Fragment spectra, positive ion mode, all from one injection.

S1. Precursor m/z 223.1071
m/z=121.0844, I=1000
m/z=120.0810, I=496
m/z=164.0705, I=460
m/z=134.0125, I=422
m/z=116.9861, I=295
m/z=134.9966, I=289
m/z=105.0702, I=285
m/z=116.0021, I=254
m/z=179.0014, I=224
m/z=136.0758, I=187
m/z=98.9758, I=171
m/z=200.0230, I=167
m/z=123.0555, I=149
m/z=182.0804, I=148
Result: Best ion formula, uncertain: C11H15N2O3+. A better scan would help confirm this. Some main peaks are unassigned, so the spectrum may be mixed. Retention 260 s.

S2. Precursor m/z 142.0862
m/z=142.0862, I=1000 [precursor]
m/z=112.0396, I=360 [C5H6NO2+ (C2H6 lost)]
m/z=124.0394, I=200
m/z=124.0758, I=108 [C7H10NO+ (H2O lost)]
m/z=113.9639, I=36
m/z=96.0448, I=36 [C5H6NO+ (C2H6O lost)]
m/z=131.9742, I=32
m/z=100.0589, I=30
m/z=100.0397, I=28 [C4H6NO2+ (C3H6 lost)]
m/z=96.0812, I=25 [C6H10N+ (CH2O2 lost)]
m/z=97.0288, I=22 [C5H5O2+ (C2H7N lost)]
m/z=72.9377, I=21
m/z=70.0294, I=21 [C3H4NO+ (C4H8O lost)]
m/z=114.0552, I=18 [C5H8NO2+ (C2H4 lost)]
Result: Ion C7H12NO2+, likely [M+H]+ of C7H11NO2; structure open. Retention 261 s.

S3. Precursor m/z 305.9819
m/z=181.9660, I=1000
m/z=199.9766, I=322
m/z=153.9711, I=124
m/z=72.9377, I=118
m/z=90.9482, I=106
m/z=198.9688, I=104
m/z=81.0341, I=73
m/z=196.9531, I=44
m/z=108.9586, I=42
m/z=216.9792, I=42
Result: Likely inorganic or metal-containing ion. Retention 288 s.

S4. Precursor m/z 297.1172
m/z=266.0746, I=1000 [C9H13N3NaO5+ (CH5N lost)]
m/z=297.1167, I=818 [precursor]
m/z=240.0953, I=373 [C8H15N3NaO4+ (C2H3NO lost)]
m/z=222.0847, I=354 [C8H13N3NaO3+ (C2H5NO2 lost)]
m/z=154.0474, I=322 [C5H9NNaO3+]
m/z=163.0477, I=179 [C6H8N2NaO2+]
m/z=223.0688, I=158 [C8H12N2NaO4+ (C2H6N2O lost)]
m/z=194.0900, I=99 [C7H13N3NaO2+]
m/z=184.0693, I=68 [C5H11N3NaO3+]
m/z=179.0790, I=63 [C7H12N2NaO2+]
m/z=153.0263, I=43
m/z=110.0215, I=43 [C3H5NNaO2+]
Result: Best ion formula, uncertain: C10H18N4NaO5+. Retention 271 s.
Chance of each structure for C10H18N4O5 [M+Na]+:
CNC(=O)NCC(NC(=O)CCNC(C)=O)C(=O)O (in silico) 13%
not listed 87%

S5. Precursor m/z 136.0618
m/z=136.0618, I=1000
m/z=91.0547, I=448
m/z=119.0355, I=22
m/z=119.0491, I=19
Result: Composition C5H6N5+; not identified further. Retention 275 s.

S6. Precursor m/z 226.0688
m/z=126.0551, I=1000 [C6H8NO2+]
m/z=168.0655, I=522 [C8H10NO3+ (H3NaO2 lost)]
m/z=150.0550, I=492 [C8H8NO2+ (H5NaO3 lost)]
m/z=122.0602, I=269 [C7H8NO+]
m/z=210.0761, I=243
m/z=98.0605, I=242 [C5H8NO+]
m/z=140.0707, I=209 [C7H10NO2+ (CH3NaO3 lost)]
m/z=124.0394, I=202 [C6H6NO2+]
m/z=110.0604, I=124 [C6H8NO+]
m/z=192.0653, I=118
m/z=151.0390, I=116 [C8H7O3+ (H6NNaO2 lost)]
m/z=95.0497, I=112 [C6H7O+]
m/z=81.0340, I=102 [C5H5O+]
m/z=94.0655, I=101 [C6H8N+]
Result: Best ion formula, uncertain: C8H13NNaO5+. Another ion of the same compound would help confirm this. Retention 274 s.

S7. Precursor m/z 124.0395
m/z=124.0394, I=1000 [precursor]
m/z=96.0448, I=186 [C5H6NO+ (CO lost)]
m/z=112.0396, I=127
m/z=114.0552, I=52
m/z=96.0812, I=52
m/z=80.0500, I=22 [C5H6N+ (CO2 lost)]
m/z=83.0133, I=11 [C4H3O2+ (C2H3N lost)]
m/z=82.0292, I=11 [C4H4NO+ (C2H2O lost)]
m/z=82.0657, I=11
m/z=81.0533, I=10
m/z=79.0547, I=8
Result: Ion C6H6NO2+, likely [M+H]+ of C6H5NO2; structure open. Retention 260 s.

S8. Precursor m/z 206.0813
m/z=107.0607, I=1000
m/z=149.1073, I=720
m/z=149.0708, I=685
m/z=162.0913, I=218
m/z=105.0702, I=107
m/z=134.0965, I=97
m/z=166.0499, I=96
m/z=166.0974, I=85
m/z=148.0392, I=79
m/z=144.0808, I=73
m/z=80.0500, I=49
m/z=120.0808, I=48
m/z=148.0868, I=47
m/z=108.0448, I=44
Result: Best ion formula, uncertain: C11H12NO3+. A better scan would help confirm this. Some main peaks are unassigned, so the spectrum may be mixed. Retention 271 s.

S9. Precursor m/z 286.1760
m/z=173.0921, I=1000 [C7H13N2O3+]
m/z=70.0658, I=667 [C4H8N+]
m/z=116.0709, I=228 [C5H10NO2+]
m/z=86.0970, I=201 [C5H12N+]
m/z=286.1759, I=111 [precursor]
m/z=268.1172, I=97
m/z=124.0758, I=83 [C7H10NO+]
m/z=143.1179, I=81 [C7H15N2O+]
m/z=72.0814, I=70 [C4H10N+]
m/z=222.1125, I=57 [C12H16NO3+ (CH8N2O lost)]
m/z=211.1436, I=49 [C11H19N2O2+ (C2H5NO2 lost)]
m/z=120.0810, I=43 [C8H10N+]
m/z=183.1492, I=42 [C10H19N2O+]
Result: [M+H]+ of C13H23N3O4; a weak lead is Ile-Pro-Gly, CCC(C)C(N)C(=O)N1CCCC1C(=O)NCC(=O)O or something close to it. Class: Carboxylic acids and derivatives. Retention 275 s.
Chance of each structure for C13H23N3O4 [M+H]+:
Leu-Pro-Gly, CC(C)CC(N)C(=O)N1CCCC1C(=O)NCC(=O)O 30%
Ile-Pro-Gly, CCC(C)C(N)C(=O)N1CCCC1C(=O)NCC(=O)O 10%
not listed 60%

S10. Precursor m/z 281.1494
m/z=72.0814, I=1000 [C4H10N+]
m/z=136.0757, I=727 [C8H10NO+]
m/z=182.0811, I=166 [C9H12NO3+ (C5H9NO lost)]
m/z=165.0546, I=81 [C9H9O3+]
m/z=281.1491, I=80 [precursor]
m/z=119.0493, I=73 [C8H7O+]
m/z=91.0547, I=68 [C7H7+]
Result: [M+H]+ of C14H20N2O4; probably Val-Tyr, CC(C)C(N)C(=O)NC(Cc1ccc(O)cc1)C(=O)O or a near isomer. Retention 272 s.
Chance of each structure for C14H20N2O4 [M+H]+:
Val-Tyr, CC(C)C(N)C(=O)NC(Cc1ccc(O)cc1)C(=O)O 86%
not listed 14%

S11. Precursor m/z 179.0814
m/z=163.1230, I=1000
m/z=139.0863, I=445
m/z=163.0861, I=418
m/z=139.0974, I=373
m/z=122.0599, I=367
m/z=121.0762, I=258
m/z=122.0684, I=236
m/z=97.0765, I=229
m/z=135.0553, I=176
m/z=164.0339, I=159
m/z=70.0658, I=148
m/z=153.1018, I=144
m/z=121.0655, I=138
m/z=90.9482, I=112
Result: Composition C9H11N2O2+; not identified further. Another ion of the same compound would help confirm this. Retention 286 s.

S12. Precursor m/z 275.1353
m/z=114.0552, I=1000 [C5H8NO2+]
m/z=70.0658, I=707 [C4H8N+]
m/z=105.0661, I=263 [C3H9N2O2+]
m/z=72.0451, I=197 [C3H6NO+]
m/z=146.0810, I=176 [C6H12NO3+]
m/z=218.1135, I=146 [C8H16N3O4+ (C2H3NO lost)]
m/z=141.0658, I=137 [C6H9N2O2+]
m/z=142.0862, I=136 [C7H12NO2+]
m/z=162.0867, I=130 [C5H12N3O3+]
m/z=142.0499, I=104 [C6H8NO3+]
m/z=88.0398, I=103 [C3H6NO2+]
m/z=200.1029, I=101 [C8H14N3O3+ (C2H5NO2 lost)]
m/z=244.0927, I=97 [C9H14N3O5+ (CH5N lost)]
m/z=109.0287, I=75 [C6H5O2+]
Result: Ion C10H19N4O5+, likely [M+H]+ of C10H18N4O5; structure open. A better scan would help confirm this. Retention 287 s.

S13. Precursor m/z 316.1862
m/z=174.1124, I=1000 [C8H16NO3+]
m/z=86.0971, I=125 [C5H12N+]
m/z=275.1020, I=120
m/z=72.0815, I=109 [C4H10N+]
m/z=84.0813, I=98 [C5H10N+]
m/z=70.0658, I=97 [C4H8N+]
m/z=114.0916, I=88 [C6H12NO+]
m/z=116.0712, I=80 [C5H10NO2+]
m/z=188.0708, I=62 [C11H10NO2+]
m/z=156.1021, I=61 [C8H14NO2+]
m/z=124.0396, I=59 [C6H6NO2+]
m/z=125.0710, I=57 [C6H9N2O+]
m/z=215.0811, I=57
m/z=281.1499, I=56 [C14H21N2O4+ (H2O + NH3 lost)]
Result: Ion C14H26N3O5+, likely [M+H]+ of C14H25N3O5; structure open. Class: Carboxylic acids and derivatives. Retention 266 s.

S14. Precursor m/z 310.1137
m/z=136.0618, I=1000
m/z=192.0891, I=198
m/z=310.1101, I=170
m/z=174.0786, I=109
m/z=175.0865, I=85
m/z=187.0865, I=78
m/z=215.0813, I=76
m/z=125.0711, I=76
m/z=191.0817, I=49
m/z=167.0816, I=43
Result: By mass alone: 136.0618 C5H6N5+, 125.0711 C6H9N2O+. Often a marker: 136.0618 (protonated adenine); isomers are possible. Retention 283 s.

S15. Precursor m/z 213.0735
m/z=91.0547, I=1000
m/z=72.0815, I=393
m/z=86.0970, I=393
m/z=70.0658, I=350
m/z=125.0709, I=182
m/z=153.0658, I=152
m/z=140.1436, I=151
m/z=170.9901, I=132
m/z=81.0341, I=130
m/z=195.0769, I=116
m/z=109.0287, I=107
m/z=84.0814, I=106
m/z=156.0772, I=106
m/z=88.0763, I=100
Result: By mass alone: 156.0772 C6H10N3O2+, 153.0658 C7H9N2O2+. Retention 280 s.

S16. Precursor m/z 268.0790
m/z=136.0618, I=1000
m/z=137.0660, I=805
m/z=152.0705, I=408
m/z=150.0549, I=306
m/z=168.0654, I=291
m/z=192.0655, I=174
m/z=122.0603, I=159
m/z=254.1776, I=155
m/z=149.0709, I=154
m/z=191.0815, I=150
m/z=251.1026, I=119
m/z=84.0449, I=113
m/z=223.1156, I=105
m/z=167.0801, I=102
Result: Best ion formula, uncertain: C10H15NNaO6+. Another ion of the same compound would help confirm this. Retention 286 s.

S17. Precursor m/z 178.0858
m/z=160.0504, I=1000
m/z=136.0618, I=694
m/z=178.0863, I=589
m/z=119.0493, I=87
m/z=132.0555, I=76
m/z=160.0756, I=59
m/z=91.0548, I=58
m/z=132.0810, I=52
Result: Best ion formula, uncertain: C10H12NO2+. A better scan would help confirm this. Retention 279 s.

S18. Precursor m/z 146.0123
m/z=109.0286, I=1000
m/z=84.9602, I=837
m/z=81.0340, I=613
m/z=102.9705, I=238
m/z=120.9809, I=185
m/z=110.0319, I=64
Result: By mass alone: 81.0340 C5H5O+. Retention 288 s.

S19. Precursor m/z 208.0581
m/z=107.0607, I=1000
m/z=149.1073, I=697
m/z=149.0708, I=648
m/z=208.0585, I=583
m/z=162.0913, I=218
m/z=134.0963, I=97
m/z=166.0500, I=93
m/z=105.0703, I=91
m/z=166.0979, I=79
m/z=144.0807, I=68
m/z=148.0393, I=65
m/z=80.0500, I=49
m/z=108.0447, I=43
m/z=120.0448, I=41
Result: Composition C8H11NNaO4+; not identified further. Another ion of the same compound would help confirm this. Some main peaks are unassigned, so the spectrum may be mixed. Retention 271 s.

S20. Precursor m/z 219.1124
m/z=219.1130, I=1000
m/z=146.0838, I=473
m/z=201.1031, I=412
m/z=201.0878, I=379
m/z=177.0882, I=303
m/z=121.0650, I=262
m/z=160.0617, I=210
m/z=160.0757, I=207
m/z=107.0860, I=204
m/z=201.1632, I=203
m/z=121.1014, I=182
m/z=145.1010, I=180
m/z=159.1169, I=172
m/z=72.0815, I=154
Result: Neutral losses: H2O to 201.1031. By mass alone: 160.0617 C7H6N5+, 145.1010 C11H13+, 121.1014 C9H13+, 121.0650 C8H9O+, 107.0860 C8H11+. Retention 268 s.

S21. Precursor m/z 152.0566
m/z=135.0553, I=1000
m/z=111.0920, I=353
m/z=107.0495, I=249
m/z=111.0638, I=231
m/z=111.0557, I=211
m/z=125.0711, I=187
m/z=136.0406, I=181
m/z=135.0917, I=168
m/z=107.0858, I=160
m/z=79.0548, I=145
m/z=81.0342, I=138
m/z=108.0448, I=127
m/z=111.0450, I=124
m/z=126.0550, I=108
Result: Best ion formula, uncertain: C5H6N5O+. Some main peaks are unassigned, so the spectrum may be mixed. Retention 269 s.

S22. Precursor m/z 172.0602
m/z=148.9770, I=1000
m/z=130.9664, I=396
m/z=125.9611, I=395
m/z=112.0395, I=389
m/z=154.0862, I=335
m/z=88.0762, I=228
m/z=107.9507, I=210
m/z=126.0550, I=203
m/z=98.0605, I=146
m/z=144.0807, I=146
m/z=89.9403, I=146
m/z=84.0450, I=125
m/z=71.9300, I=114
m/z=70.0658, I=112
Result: Best ion formula, uncertain: C7H10NO4+. Some main peaks are unassigned, so the spectrum may be mixed. Retention 282 s.

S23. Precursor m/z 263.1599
m/z=126.0551, I=1000 [C6H8NO2+]
m/z=84.0449, I=386 [C4H6NO+]
m/z=203.0818, I=142
m/z=232.0774, I=106
m/z=245.0889, I=82
m/z=186.0766, I=79 [C8H12NO4+ (C3H11NO lost)]
m/z=115.0215, I=65
m/z=109.0289, I=60 [C6H5O2+]
Result: Best ion formula, uncertain: C11H23N2O5+. Retention 284 s.

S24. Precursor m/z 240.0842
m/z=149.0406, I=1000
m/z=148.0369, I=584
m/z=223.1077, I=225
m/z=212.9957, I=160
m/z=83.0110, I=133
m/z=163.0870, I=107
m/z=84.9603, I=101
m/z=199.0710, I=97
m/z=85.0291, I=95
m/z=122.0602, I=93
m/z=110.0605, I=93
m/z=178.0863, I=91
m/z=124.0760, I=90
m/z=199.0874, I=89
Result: Best ion formula, uncertain: C9H15NNaO5+. Another ion of the same compound would help confirm this. Retention 264 s.

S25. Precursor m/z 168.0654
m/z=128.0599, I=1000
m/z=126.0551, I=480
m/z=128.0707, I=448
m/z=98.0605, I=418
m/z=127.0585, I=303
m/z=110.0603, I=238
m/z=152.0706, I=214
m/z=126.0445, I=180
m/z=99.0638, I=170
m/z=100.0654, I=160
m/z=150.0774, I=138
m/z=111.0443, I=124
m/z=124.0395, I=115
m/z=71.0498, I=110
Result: Composition C8H10NO3+; not identified further. Retention 252 s.

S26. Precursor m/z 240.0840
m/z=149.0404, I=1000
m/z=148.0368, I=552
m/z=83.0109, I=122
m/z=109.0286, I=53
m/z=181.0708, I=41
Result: Composition C9H15NNaO5+; not identified further. Another ion of the same compound would help confirm this. Some main peaks are unassigned, so the spectrum may be mixed. Retention 288 s.

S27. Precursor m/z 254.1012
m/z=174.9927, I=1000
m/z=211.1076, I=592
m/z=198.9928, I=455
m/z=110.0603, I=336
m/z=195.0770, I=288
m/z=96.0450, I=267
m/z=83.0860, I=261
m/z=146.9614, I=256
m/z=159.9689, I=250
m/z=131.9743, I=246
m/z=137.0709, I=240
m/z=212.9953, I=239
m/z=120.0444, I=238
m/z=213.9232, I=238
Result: By mass alone: 137.0709 C7H9N2O+, 110.0603 C6H8NO+, 96.0450 C5H6NO+, 83.0860 C6H11+. Retention 268 s.

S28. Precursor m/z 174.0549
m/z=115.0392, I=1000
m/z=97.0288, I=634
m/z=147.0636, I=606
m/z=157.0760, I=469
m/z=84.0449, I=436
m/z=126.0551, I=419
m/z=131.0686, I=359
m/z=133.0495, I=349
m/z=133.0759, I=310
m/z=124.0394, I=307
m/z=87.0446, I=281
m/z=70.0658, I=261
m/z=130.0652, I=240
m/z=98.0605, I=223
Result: Best ion formula, uncertain: C10H8NO2+. Some main peaks are unassigned, so the spectrum may be mixed. Retention 252 s.

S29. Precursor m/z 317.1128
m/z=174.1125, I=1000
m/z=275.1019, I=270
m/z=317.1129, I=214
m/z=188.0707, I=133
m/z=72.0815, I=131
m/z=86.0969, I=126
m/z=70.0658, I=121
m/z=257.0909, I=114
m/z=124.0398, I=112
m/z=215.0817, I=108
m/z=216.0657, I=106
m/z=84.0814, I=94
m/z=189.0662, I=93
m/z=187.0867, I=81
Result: Best ion formula, uncertain: C16H17N2O5+. Retention 264 s.

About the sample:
Acquired on: Q Exactive
Study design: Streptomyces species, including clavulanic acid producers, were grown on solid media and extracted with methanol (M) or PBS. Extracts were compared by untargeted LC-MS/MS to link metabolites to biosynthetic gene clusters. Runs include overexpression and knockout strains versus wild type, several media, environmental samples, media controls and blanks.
Extract: methanol
Medium: YMS
Run type: medium control
Project: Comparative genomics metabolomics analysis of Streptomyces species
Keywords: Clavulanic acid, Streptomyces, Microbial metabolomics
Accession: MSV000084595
